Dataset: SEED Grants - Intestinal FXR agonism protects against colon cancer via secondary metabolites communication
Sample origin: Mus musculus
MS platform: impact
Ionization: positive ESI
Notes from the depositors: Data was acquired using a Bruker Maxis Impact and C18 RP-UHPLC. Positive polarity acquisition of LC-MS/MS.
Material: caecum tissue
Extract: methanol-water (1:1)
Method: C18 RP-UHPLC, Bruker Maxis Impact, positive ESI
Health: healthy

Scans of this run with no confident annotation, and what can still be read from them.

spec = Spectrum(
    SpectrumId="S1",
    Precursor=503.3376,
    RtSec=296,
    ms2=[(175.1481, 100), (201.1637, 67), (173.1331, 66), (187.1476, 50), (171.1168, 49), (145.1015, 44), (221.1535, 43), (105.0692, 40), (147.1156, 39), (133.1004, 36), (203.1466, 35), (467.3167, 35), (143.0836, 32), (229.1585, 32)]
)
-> Tentatively ilexgeninA, CC1CCC2(C(=O)O)CCC3(C)C(=CCC4C5(C)CCC(O)C(C)(C(=O)O)C5CCC43C)C2C1(C)O or a related isomer (C30H46O6, [M+H]+). Likely class: Prenol lipids.
Assigned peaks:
m/z 105.0692 C8H9+
m/z 133.1004 C10H13+
m/z 145.1015 C11H13+
m/z 147.1156 C11H15+
m/z 171.1168 C13H15+
m/z 173.1331 C13H17+
m/z 175.1481 C13H19+
m/z 187.1476 C14H19+
m/z 201.1637 C15H21+
m/z 221.1535 C14H21O2+
m/z 229.1585 C16H21O+

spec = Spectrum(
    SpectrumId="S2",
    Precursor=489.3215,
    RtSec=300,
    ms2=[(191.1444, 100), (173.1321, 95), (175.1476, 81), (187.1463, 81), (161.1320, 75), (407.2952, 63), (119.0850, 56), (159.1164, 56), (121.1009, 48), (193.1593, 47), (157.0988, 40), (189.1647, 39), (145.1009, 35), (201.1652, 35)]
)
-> C29H45O6+; most likely C29H44O6 as [M+H]+. No structure assigned.

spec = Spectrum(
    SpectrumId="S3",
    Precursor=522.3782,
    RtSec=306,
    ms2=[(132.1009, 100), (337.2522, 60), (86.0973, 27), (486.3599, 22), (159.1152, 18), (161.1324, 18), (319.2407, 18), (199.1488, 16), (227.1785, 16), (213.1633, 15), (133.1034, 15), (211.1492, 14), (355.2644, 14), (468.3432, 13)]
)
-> Composition C30H52NO6+; not identified further. This scan alone may not settle the call.

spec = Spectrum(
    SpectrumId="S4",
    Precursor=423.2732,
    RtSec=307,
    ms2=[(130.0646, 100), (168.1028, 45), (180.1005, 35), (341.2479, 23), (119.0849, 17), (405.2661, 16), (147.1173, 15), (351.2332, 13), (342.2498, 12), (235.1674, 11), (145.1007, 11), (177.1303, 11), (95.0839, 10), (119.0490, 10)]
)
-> Tentative composition C24H39O6+. Some main peaks are unassigned, so the spectrum may be mixed.

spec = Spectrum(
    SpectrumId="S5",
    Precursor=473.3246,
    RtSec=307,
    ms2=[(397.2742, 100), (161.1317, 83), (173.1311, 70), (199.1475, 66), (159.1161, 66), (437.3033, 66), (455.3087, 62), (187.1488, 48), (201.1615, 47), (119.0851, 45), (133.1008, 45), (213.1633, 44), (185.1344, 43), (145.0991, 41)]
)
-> Composition C29H45O5+; not identified further. This scan alone may not settle the call.

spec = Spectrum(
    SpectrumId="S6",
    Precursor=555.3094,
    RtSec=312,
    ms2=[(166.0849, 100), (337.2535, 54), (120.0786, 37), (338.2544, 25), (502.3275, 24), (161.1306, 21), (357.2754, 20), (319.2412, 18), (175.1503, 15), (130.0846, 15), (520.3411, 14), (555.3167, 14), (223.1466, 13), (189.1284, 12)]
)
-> Tentative composition C28H47N2O7S+.

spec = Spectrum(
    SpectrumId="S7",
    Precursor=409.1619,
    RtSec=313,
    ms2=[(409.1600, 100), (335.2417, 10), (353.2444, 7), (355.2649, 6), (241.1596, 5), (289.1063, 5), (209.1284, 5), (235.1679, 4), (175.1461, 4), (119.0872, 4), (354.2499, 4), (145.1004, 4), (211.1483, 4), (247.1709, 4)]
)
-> Tentative composition C22H26NaO6+.

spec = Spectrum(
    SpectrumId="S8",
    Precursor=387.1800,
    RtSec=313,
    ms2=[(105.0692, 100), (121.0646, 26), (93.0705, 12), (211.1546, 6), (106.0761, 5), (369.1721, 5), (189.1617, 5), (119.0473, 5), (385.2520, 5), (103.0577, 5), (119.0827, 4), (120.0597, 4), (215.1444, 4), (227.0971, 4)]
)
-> Tentatively Cc1ccc(C2OC3COC(c4ccc(C)cc4)OC3C(C(O)CO)O2)cc1 (C22H26O6, [M+H]+).
Assigned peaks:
m/z 93.0705 C7H9+
m/z 105.0692 C8H9+
m/z 121.0646 C8H9O+
Structure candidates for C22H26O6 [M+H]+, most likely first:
Cc1ccc(C2OC3COC(c4ccc(C)cc4)OC3C(C(O)CO)O2)cc1 (0.67)
Cc1cccc(C2OC3COC(c4cccc(C)c4)OC3C(C(O)CO)O2)c1 (0.06)
Cc1ccc(C2OC3COC(c4ccccc4C)OC3C(C(O)CO)O2)cc1 (0.05)
something else (0.22)

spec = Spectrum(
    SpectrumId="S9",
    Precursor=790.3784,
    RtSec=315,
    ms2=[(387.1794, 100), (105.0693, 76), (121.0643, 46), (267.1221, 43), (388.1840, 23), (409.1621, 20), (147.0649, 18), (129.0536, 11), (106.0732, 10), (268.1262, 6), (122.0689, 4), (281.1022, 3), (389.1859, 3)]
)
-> Tentative composition C44H56NO12+. Another ion of the same compound would help confirm this.
Assigned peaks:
m/z 105.0693 C8H9+
m/z 121.0643 C8H9O+
m/z 129.0536 C6H9O3+
m/z 147.0649 C6H11O4+
m/z 267.1221 C14H19O5+
m/z 387.1794 C22H27O6+

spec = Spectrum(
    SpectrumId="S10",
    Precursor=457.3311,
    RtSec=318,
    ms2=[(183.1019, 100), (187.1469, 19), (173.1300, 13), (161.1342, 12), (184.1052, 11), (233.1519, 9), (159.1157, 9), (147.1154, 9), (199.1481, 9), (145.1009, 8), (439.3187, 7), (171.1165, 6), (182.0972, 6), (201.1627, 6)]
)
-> Composition C29H45O4+; not identified further. This scan alone may not settle the call.
Assigned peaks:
m/z 145.1009 C11H13+
m/z 159.1157 C12H15+
m/z 171.1165 C13H15+
m/z 183.1019 C10H15O3+
m/z 187.1469 C14H19+
m/z 199.1481 C15H19+
m/z 201.1627 C15H21+
m/z 439.3187 C29H43O3+ (H2O lost)

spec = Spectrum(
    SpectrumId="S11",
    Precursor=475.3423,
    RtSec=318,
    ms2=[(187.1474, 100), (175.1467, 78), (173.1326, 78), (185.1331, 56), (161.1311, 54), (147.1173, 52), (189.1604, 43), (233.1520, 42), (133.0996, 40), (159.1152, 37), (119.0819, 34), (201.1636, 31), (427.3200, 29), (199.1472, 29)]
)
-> Tentative composition C29H47O5+. Another ion of the same compound would help confirm this.

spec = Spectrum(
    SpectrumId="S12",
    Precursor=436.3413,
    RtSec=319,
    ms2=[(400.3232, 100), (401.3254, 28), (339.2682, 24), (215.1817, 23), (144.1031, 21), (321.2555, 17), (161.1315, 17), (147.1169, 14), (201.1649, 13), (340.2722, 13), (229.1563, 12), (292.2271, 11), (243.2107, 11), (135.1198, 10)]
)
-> Composition C26H46NO4+; not identified further. This scan alone may not settle the call.

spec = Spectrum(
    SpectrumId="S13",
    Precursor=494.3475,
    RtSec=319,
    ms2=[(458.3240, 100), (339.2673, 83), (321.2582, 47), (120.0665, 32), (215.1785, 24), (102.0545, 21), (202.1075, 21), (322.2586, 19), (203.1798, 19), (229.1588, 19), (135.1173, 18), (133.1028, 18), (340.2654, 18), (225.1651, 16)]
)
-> Composition C28H48NO6+; not identified further. This scan alone may not settle the call.

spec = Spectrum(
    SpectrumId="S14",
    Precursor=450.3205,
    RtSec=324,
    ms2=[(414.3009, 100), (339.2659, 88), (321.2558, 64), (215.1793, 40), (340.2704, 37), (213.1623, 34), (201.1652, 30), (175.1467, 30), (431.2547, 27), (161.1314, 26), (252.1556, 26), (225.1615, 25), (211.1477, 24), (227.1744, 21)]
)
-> Composition C26H44NO5+; not identified further. This scan alone may not settle the call.

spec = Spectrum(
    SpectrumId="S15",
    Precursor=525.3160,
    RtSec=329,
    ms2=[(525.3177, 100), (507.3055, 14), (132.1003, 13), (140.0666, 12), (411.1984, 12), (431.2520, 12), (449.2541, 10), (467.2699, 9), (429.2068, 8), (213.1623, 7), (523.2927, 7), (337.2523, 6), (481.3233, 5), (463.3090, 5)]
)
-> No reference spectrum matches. No formula scored well. Losses from the precursor: H2O to 507.3055.

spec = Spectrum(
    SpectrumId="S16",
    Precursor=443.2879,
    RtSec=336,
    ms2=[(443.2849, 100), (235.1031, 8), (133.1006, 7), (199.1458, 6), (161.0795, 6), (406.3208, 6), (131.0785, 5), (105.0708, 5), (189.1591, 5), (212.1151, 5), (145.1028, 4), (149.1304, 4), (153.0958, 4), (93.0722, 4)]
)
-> Tentative composition C24H40N2NaO4+. Another ion of the same compound would help confirm this.

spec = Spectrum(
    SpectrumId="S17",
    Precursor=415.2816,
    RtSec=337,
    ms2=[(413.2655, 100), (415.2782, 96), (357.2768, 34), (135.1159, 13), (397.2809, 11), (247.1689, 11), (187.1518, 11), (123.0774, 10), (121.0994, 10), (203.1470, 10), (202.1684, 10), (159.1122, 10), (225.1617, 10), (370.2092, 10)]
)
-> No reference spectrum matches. Ranked ion formulas (unconfirmed): C24H40NaO4+ (52% of fragment height). Fragments with one fitting formula: 159.1122 C7H15N2O2+.

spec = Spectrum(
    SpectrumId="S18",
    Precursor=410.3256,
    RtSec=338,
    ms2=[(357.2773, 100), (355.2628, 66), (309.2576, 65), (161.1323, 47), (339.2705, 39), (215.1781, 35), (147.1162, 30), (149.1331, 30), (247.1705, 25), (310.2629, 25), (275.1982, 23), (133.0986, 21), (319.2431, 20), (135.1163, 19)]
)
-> Composition C24H44NO4+; not identified further.

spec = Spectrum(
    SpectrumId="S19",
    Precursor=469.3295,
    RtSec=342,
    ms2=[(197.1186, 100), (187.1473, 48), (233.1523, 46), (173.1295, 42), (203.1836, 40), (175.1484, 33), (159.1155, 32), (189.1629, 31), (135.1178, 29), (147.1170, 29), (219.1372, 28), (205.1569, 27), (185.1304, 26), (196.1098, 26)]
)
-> Composition C30H45O4+; not identified further.

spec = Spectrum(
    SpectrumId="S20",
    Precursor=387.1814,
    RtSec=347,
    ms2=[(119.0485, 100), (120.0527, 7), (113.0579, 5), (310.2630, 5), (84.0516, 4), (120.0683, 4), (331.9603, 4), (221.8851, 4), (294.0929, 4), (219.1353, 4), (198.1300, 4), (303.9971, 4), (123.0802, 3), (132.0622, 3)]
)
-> Tentative composition C22H27O6+. This scan alone may not settle the call.
Assigned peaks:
m/z 119.0485 C8H7O+

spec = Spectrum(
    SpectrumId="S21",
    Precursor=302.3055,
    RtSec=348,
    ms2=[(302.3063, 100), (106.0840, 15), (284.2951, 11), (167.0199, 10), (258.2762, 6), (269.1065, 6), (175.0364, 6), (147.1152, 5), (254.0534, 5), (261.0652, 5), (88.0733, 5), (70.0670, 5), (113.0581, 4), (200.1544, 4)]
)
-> Tentative composition C18H40NO2+.

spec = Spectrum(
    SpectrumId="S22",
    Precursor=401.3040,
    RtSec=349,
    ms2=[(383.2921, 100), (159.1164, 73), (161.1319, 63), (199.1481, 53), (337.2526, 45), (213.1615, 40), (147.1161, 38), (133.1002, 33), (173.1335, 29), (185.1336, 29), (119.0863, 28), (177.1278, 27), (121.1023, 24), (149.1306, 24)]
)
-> Composition C26H41O3+; not identified further. Likely class: Steroids and steroid derivatives.
Assigned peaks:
m/z 119.0863 C9H11+
m/z 133.1002 C10H13+
m/z 147.1161 C11H15+
m/z 159.1164 C12H15+
m/z 161.1319 C12H17+
m/z 177.1278 C12H17O+
m/z 199.1481 C15H19+
m/z 337.2526 C24H33O+ (C2H8O2 lost)

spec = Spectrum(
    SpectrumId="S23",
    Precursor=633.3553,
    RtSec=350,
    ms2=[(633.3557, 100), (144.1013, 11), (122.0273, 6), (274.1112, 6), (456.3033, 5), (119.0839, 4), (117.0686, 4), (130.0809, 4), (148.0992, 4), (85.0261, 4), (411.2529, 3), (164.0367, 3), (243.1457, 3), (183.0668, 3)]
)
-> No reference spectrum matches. No formula scored well. Fragments with one fitting formula: 144.1013 C7H14NO2+.

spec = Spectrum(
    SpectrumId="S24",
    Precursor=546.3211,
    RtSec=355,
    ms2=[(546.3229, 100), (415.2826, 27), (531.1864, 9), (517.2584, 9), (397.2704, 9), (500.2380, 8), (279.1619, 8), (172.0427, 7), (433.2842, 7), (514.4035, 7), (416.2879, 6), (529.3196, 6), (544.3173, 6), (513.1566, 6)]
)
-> Composition C29H49NNaO5S+; not identified further. This scan alone may not settle the call.

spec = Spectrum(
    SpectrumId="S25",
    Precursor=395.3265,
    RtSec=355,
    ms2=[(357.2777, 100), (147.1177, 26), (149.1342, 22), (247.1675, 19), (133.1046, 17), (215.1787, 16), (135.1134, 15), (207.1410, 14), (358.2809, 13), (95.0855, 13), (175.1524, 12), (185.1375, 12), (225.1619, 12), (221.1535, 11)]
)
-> Composition C23H43N2O3+; not identified further. This scan alone may not settle the call. Some main peaks are unassigned, so the spectrum may be mixed.

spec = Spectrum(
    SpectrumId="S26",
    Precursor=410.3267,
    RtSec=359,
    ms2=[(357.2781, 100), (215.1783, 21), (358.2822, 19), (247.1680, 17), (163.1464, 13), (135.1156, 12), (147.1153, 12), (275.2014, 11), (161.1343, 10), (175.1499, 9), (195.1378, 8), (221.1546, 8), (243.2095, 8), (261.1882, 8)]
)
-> C24H44NO4+; most likely C24H40O4 as [M+NH4]+. No structure assigned. Likely class: Steroids and steroid derivatives.
Assigned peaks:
m/z 135.1156 C10H15+
m/z 195.1378 C12H19O2+
m/z 215.1783 C16H23+
m/z 357.2781 C24H37O2+ (2 H2O + NH3 lost)
Structure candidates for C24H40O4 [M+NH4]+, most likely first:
Deoxycholic acid, CC(CCC(=O)O)C1CCC2C3CCC4CC(O)CCC4(C)C3CC(O)C12C (0.28)
something else (0.72)

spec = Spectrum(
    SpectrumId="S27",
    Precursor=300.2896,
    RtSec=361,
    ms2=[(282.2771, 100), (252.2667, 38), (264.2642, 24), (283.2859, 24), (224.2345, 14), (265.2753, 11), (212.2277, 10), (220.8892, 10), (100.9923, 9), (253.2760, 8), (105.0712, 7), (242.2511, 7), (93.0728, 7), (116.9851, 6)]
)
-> Composition C18H38NO2+; not identified further.

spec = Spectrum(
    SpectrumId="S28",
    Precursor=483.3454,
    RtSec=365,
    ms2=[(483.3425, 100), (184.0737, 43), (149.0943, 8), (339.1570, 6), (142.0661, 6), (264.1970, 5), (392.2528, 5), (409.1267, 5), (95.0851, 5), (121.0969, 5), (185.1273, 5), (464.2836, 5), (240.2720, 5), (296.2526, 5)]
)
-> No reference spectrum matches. No formula scored well. Fragments with one fitting formula: 121.0969 C4H13N2O2+, 95.0851 C7H11+.

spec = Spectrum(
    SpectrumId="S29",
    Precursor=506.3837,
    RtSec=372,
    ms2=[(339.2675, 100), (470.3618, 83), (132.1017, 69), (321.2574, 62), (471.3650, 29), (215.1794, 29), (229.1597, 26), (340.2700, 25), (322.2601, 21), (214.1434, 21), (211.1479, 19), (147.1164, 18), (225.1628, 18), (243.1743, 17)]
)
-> Composition C30H52NO5+; not identified further.
Assigned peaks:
m/z 132.1017 C6H14NO2+
m/z 147.1164 C11H15+
m/z 211.1479 C16H19+
m/z 214.1434 C11H20NO3+
m/z 215.1794 C16H23+
m/z 225.1628 C17H21+
m/z 243.1743 C17H23O+
m/z 470.3618 C30H48NO3+ (2 H2O lost)
